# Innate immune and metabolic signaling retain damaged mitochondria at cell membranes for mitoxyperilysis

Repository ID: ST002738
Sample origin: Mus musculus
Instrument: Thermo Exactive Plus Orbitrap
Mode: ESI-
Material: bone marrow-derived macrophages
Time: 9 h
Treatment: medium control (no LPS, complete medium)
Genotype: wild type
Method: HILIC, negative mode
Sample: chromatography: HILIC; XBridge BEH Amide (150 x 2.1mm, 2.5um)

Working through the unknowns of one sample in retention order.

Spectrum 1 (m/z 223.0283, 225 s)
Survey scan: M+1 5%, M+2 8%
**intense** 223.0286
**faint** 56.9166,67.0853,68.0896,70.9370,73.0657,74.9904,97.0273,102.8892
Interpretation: Ion formula C7H11O6S-; adduct and structure open. This scan alone may not settle the call.

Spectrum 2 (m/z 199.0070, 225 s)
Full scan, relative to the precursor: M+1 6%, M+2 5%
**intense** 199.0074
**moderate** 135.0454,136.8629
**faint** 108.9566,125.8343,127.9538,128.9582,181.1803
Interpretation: Best ion formula, uncertain: C8H7O4S-. This scan alone may not settle the call.

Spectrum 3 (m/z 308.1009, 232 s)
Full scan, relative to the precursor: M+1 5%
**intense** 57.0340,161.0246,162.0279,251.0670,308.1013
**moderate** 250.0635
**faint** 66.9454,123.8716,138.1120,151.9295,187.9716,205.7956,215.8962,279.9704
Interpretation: Ion formula C19H15O4-; adduct and structure open. The selected precursor is its M+1 isotope peak.

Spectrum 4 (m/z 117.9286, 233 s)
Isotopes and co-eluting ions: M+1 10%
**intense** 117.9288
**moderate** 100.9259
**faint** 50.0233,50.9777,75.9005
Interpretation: Reads as inorganic or metal-containing ion.

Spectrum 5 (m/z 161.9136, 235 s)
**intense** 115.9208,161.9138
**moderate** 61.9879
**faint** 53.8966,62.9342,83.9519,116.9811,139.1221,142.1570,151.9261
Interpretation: Reads as inorganic or metal-containing ion.

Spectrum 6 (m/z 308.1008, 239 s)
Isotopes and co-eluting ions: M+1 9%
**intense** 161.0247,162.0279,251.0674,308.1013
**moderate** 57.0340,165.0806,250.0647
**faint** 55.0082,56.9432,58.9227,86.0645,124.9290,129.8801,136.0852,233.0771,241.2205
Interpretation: Ion formula C19H15O4-; adduct and structure open. The selected precursor is its M+1 isotope peak.

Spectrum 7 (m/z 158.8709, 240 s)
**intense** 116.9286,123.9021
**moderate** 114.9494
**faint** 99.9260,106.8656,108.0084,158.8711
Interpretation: Reads as inorganic or metal-containing ion.

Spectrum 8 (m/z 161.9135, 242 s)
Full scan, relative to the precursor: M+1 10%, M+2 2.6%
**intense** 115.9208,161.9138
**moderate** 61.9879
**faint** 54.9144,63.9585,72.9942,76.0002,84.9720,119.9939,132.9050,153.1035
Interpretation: Reads as inorganic or metal-containing ion.

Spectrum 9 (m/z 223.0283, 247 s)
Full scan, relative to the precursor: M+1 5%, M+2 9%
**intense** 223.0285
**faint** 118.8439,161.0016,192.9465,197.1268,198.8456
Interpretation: Best ion formula, uncertain: C7H11O6S-. This scan alone may not settle the call.

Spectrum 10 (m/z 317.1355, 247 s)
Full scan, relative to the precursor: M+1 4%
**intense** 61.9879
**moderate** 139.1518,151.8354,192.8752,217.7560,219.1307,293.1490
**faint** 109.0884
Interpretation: Best ion formula, uncertain: C13H21N2O7-. This scan alone may not settle the call.

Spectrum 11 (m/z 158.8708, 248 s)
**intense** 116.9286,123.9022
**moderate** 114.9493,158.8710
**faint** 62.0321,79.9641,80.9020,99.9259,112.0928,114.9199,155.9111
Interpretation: Reads as inorganic or metal-containing ion.

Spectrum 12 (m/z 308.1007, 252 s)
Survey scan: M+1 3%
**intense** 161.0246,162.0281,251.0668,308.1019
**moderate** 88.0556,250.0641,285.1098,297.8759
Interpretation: Ion formula C19H15O4-; adduct and structure open. The selected precursor is its M+1 isotope peak.

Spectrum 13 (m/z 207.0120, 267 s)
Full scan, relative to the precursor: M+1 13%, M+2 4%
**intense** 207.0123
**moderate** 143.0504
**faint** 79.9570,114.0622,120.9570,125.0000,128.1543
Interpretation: Tentatively 2-Naphthalenesulfonic acid, O=S(=O)(O)c1ccc2ccccc2c1 (C10H8O3S, [M-H]-). Likely class: Naphthalenes.
Chance of each structure for C10H8O3S [M-H]-: 2-Naphthalenesulfonic acid, O=S(=O)(O)c1ccc2ccccc2c1: 56% | 1-naphthalenesulfonate, O=S(=O)(O)c1cccc2ccccc12: 40% | other: 4%
Fragment ions: 143.0504 C10H7O- (loss of O2S) | 207.0123 precursor

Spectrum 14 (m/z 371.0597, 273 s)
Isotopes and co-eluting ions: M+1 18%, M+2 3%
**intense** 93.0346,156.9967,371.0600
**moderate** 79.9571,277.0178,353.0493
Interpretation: Tentatively 2-[hydroxy-bis(4-hydroxyphenyl)methyl]benzenesulfonic acid, O=S(=O)(O)c1ccccc1C(O)(c1ccc(O)cc1)c1ccc(O)cc1 (C19H16O6S, [M-H]-).
Chance of each structure for C19H16O6S [M-H]-: 2-[hydroxy-bis(4-hydroxyphenyl)methyl]benzenesulfonic acid, O=S(=O)(O)c1ccccc1C(O)(c1ccc(O)cc1)c1ccc(O)cc1: 59% | other: 41%
Fragment ions: 93.0346 C6H5O- | 156.9967 C6H5O3S- | 277.0178 C13H9O5S- (loss of C6H6O) | 353.0493 C19H13O5S- (loss of H2O) | 371.0600 precursor

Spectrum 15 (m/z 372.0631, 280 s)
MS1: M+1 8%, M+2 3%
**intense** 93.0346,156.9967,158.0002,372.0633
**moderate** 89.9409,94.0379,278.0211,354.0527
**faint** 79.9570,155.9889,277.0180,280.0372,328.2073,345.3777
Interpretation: Tentatively 2-[hydroxy-bis(4-hydroxyphenyl)methyl]benzenesulfonic acid, O=S(=O)(O)c1ccccc1C(O)(c1ccc(O)cc1)c1ccc(O)cc1 (C19H16O6S, [M-H]-). The selected precursor is its M+1 isotope peak.

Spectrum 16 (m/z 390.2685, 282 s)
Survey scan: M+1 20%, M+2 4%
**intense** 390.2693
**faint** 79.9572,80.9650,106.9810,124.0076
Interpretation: [M-H]- of C20H41NO4S; a weak lead is Tau-C18:0, CCCCCCCCCCCCCCCCCC(=O)NCCS(=O)(=O)O or something close to it. Likely class: Fatty Acyls.
Chance of each structure for C20H41NO4S [M-H]-: Tau-C18:0, CCCCCCCCCCCCCCCCCC(=O)NCCS(=O)(=O)O: 60% | other: 40%
Fragment ions: 80.9650 HO3S- | 106.9810 C2H3O3S- | 124.0076 C2H6NO3S- | 390.2693 precursor
